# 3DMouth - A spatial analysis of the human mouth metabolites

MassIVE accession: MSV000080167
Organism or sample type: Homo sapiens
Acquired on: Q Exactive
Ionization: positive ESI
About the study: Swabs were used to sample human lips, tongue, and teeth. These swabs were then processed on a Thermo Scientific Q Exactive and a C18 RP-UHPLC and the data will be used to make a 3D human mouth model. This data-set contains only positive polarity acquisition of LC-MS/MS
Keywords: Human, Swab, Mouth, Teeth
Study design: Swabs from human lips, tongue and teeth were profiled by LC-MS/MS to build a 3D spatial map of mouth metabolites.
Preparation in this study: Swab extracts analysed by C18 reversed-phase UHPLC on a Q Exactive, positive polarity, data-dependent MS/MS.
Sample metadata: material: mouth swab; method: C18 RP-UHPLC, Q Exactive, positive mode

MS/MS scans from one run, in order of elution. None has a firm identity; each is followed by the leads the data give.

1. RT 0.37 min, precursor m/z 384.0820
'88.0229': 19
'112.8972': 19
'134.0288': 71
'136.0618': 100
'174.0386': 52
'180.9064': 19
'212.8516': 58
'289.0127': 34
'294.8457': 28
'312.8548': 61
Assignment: No confident formula. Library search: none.

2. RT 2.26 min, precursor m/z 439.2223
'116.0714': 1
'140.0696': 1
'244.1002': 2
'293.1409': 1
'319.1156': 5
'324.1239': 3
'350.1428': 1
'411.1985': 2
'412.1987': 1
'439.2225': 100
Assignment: Low-mass fragments fit 116.0714 C5H10NO2+. No confident formula. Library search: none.

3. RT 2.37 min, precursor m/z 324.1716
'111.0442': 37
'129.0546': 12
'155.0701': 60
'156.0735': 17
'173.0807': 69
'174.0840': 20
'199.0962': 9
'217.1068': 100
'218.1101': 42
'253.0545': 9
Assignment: [M+H]+ of C14H26O8; best candidate, uncertain: bis[2-(2-hydroxyethoxy)ethyl] hexanedioate, O=C(CCCCC(=O)OCCOCCO)OCCOCCO. What was isolated is the M+1 isotope of that ion. Estimated probability 0.56.

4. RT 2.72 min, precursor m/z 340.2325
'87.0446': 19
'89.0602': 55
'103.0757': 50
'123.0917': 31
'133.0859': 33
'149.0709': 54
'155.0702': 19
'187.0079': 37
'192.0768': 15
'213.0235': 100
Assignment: Ion C15H34NO7+, likely [M+NH4]+ of C15H30O7; structure open. Much of the strong signal is not assigned to this ion.
